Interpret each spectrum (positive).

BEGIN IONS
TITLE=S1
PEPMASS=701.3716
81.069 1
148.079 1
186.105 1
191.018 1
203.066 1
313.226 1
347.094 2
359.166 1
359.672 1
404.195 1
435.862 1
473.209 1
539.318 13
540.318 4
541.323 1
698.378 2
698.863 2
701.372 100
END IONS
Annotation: Precursor loses C6H10O5 to 539.318. Fragment formulas: 539.318 C27H48NaO9+, 347.094 C12H20NaO10+, 191.018 C6H7O7+, 81.069 C6H9+. Ion formula probably C33H58NaO14+. tR 6.8 min.

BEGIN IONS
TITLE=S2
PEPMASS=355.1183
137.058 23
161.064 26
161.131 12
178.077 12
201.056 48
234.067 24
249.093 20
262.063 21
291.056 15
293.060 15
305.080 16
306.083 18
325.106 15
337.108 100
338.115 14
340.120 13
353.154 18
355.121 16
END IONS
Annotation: Precursor loses H2O to 337.108. Ion formula probably C20H19O6+. This scan alone may not settle the call. tR 3.8 min.

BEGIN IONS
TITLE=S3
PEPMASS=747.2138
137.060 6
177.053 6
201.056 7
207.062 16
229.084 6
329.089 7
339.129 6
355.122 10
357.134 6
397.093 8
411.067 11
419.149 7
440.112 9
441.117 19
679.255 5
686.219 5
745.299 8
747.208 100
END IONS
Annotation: By mass alone: 137.060 C8H9O2+. No confident formula. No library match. tR 4.1 min.

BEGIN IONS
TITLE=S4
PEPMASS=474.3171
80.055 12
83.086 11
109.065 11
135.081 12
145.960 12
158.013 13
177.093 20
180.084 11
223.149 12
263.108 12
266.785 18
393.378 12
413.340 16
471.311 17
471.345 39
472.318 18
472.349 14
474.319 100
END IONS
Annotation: By mass alone: 135.081 C9H11O+, 109.065 C7H9O+. No confident formula. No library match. tR 10.2 min.

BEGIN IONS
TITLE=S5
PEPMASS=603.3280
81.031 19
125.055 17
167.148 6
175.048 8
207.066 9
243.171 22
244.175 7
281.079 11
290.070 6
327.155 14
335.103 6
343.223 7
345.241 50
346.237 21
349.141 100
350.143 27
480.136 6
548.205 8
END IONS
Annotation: No confident formula. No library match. tR 4.5 min.

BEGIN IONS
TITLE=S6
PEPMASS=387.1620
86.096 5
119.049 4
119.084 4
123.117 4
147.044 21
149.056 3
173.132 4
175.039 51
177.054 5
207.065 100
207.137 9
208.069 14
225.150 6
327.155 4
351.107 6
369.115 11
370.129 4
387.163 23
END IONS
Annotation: By mass alone: 86.096 C5H12N+. No confident formula. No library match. tR 1.8 min.

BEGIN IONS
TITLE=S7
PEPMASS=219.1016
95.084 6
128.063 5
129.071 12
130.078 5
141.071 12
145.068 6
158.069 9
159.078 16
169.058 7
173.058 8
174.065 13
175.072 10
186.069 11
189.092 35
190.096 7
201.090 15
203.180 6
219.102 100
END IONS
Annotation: Precursor loses CH2O to 189.092. Ion formula C13H15O3+; adduct and structure open. tR 2.2 min.

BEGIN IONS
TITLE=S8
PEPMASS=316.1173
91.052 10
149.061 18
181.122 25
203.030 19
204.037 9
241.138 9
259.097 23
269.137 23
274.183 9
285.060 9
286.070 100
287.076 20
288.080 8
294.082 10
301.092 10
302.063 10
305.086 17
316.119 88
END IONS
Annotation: Ion formula C17H18NO5+; adduct and structure open. This scan alone may not settle the call. tR 6.3 min.

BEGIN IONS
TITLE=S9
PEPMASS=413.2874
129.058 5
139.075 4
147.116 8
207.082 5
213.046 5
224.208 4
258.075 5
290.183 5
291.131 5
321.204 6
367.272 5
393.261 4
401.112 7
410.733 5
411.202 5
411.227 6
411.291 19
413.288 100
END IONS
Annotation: By mass alone: 147.116 C11H15+. No confident formula. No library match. tR 9.3 min.

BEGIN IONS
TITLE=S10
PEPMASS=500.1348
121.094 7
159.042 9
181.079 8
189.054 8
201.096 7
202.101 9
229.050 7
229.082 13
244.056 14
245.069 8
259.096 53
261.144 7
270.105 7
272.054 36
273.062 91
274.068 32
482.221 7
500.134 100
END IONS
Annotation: Ion formula C28H22NO8+; adduct and structure open. This scan alone may not settle the call. tR 6.1 min.

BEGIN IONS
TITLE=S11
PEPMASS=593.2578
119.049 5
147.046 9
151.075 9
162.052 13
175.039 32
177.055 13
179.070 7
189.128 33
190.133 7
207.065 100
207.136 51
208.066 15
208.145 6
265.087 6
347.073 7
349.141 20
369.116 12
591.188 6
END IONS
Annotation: Ion formula probably C30H41O12+. This scan alone may not settle the call. tR 3.1 min.

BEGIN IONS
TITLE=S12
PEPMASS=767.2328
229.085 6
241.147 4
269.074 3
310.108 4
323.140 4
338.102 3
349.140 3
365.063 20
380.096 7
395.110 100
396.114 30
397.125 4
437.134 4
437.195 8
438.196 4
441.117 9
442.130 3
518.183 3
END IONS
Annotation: Ion formula probably C40H40NaO14+. This scan alone may not settle the call. tR 5.7 min.

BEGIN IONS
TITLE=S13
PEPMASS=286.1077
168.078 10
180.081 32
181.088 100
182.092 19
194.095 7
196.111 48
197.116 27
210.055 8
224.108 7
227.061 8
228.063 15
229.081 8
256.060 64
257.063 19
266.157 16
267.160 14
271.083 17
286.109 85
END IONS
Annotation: Ranked ion formulas (unconfirmed): C16H16NO4+, score 0.82. If right, neutral C16H15NO4, [M+H]+. Assuming C16H16NO4+: assigned ions: 256.060 C14H10NO4+, 210.055 C13H8NO2+, 196.111 C14H14N+, 180.081 C13H10N+. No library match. tR 5.8 min.

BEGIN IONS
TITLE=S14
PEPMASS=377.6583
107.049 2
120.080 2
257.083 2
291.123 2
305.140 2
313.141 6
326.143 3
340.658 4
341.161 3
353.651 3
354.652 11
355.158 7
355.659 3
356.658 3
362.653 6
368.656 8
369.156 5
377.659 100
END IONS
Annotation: By mass alone: 120.080 C8H10N+, 107.049 C7H7O+. No confident formula. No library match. tR 3.6 min.

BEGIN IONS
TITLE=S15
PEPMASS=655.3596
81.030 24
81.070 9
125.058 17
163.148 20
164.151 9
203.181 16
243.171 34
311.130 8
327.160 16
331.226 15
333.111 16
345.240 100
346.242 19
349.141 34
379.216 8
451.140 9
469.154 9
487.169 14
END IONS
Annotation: By mass alone: 163.148 C12H19+, 81.070 C6H9+. No confident formula. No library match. tR 7.9 min.

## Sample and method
Organism or sample type: Citrus sinensis
MS platform: maXis 4G
Preparation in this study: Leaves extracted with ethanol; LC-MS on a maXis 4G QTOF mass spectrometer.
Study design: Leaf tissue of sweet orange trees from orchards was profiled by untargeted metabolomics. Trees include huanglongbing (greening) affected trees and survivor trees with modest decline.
Method: maXis 4G LC-MS
Material: leaf
Extract: ethanol
Study: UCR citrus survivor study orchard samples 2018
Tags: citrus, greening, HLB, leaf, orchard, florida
